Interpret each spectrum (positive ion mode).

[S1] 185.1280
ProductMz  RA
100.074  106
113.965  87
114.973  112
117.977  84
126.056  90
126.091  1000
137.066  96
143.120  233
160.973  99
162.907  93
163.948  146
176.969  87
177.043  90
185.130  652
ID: Ion C9H17N2O2+, likely [M+H]+ of C9H16N2O2; structure open. A better scan would help confirm this. RT = 0.8 min.
Peak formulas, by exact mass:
  185.130 = C9H17N2O2+ (precursor)
  126.091 = C7H12NO+
  126.056 = C6H8NO2+
Structure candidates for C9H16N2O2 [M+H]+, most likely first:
  N-[3-(2-oxopyrrolidin-1-yl)propyl]acetamide, CC(=O)NCCCN1CCCC1=O 0.40
  not listed 0.60

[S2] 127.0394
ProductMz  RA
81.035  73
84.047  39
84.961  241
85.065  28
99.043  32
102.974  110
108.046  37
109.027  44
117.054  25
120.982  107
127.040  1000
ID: Best ion formula, uncertain: C6H7O3+. A better scan would help confirm this. RT = 1.3 min

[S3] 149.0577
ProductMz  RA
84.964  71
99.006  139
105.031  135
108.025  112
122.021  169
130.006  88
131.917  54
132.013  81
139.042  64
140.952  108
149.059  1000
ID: Best ion formula, uncertain: C7H10NaO2+. A better scan would help confirm this. RT = 1.7 min

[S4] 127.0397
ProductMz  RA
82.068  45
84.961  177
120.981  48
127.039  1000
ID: Best ion formula, uncertain: C6H7O3+. A better scan would help confirm this. RT = 1.8 min

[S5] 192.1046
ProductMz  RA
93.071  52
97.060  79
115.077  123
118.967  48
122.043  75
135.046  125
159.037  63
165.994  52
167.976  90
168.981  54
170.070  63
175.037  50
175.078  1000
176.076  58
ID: The ion is C8H18NO2S+. A better scan would help confirm this. RT = 1.9 min

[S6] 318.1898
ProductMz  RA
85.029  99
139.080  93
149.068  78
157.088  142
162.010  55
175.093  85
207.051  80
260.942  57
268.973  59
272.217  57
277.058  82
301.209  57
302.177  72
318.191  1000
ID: The ion is C15H28NO6+. A better scan would help confirm this. RT = 2.1 min

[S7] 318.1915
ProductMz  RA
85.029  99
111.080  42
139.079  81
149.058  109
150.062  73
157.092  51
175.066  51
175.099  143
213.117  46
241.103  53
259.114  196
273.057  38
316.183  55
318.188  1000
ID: Small ions: 85.029 C4H5O2+. RT = 2.2 min

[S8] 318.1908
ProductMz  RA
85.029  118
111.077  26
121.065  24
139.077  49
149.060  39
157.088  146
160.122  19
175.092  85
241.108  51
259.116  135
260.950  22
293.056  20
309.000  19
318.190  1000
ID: Small ions: 121.065 C8H9O+, 85.029 C4H5O2+. RT = 2.2 min

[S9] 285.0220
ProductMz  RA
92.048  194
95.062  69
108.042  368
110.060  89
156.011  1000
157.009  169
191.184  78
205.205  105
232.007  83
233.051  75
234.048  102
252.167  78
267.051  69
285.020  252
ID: [M+H]+ of C10H9ClN4O2S; best candidate, uncertain: Sulfachloropyridazine, Nc1ccc(S(=O)(=O)Nc2ccc(Cl)nn2)cc1. Likely class: Benzene and substituted derivatives. RT = 2.6 min.
Peak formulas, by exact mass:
  285.020 = C10H10ClN4O2S+ (precursor)
  233.051 = C10H9N4OS+
  156.011 = C6H6NO2S+
  110.060 = C6H8NO+
Structure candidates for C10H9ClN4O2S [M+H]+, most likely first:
  Sulfachloropyridazine, Nc1ccc(S(=O)(=O)Nc2ccc(Cl)nn2)cc1 0.58
  Sulfaclozine, Nc1ccc(S(=O)(=O)Nc2cncc(Cl)n2)cc1 0.19
  not listed 0.23

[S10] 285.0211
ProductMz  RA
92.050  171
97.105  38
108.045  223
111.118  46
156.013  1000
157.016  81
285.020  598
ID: [M+H]+ of C10H9ClN4O2S, probably Sulfachloropyridazine, Nc1ccc(S(=O)(=O)Nc2ccc(Cl)nn2)cc1. Likely class: Benzene and substituted derivatives. RT = 2.6 min.
Peak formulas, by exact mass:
  285.020 = C10H10ClN4O2S+ (precursor)
  156.013 = C6H6NO2S+
  108.045 = C6H6NO+
  92.050 = C6H6N+
Structure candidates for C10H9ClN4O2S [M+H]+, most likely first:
  Sulfachloropyridazine, Nc1ccc(S(=O)(=O)Nc2ccc(Cl)nn2)cc1 0.87
  Sulfaclozine, Nc1ccc(S(=O)(=O)Nc2cncc(Cl)n2)cc1 0.04
  not listed 0.09

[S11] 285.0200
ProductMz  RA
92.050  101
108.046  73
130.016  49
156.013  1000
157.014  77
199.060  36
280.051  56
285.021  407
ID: [M+H]+ of C10H9ClN4O2S; best candidate, uncertain: Sulfachloropyridazine, Nc1ccc(S(=O)(=O)Nc2ccc(Cl)nn2)cc1. Likely class: Benzene and substituted derivatives. A better scan would help confirm this. RT = 2.6 min.
Peak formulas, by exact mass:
  285.021 = C10H10ClN4O2S+ (precursor)
  156.013 = C6H6NO2S+
  108.046 = C6H6NO+
  92.050 = C6H6N+
Structure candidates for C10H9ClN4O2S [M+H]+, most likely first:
  Sulfachloropyridazine, Nc1ccc(S(=O)(=O)Nc2ccc(Cl)nn2)cc1 0.53
  Sulfaclozine, Nc1ccc(S(=O)(=O)Nc2cncc(Cl)n2)cc1 0.32
  sulfachlorpyrazine, Nc1ccc(S(=O)(=O)Nc2cnc(Cl)cn2)cc1 0.03
  not listed 0.12

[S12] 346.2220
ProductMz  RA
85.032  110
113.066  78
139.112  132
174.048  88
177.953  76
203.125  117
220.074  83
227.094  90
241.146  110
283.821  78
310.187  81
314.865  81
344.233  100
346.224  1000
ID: Best ion formula, uncertain: C17H32NO6+. A better scan would help confirm this. RT = 3.0 min

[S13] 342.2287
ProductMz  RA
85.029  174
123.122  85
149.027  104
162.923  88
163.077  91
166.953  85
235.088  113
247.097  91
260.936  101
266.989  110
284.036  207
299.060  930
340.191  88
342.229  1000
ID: Best ion formula, uncertain: C18H32NO5+. This spectrum alone may not be enough to confirm it. Much of the strong signal is not assigned to this ion. RT = 3.0 min

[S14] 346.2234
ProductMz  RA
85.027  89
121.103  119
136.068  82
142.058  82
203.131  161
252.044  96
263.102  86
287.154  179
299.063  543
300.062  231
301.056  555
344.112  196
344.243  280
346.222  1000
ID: Best ion formula, uncertain: C17H32NO6+. A better scan would help confirm this. Much of the strong signal is not assigned to this ion. RT = 3.0 min

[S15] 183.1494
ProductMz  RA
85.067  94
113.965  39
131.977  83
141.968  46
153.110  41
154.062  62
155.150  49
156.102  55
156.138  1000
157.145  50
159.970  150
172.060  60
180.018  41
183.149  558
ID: Ion C10H19N2O+, likely [M+H]+ of C10H18N2O; structure open. A better scan would help confirm this. RT = 3.1 min.
Peak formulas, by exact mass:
  183.149 = C10H19N2O+ (precursor)
  156.138 = C9H18NO+

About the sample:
Species: Homo sapiens
MS platform: impact
Study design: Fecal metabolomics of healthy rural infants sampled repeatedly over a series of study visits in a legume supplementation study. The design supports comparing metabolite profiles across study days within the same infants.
Extract: ethanol-water (9:1)
Clinical group: healthy
Time: day 24
Material: feces
Method: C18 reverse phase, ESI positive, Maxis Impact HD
Data set: Malawi Legume Study
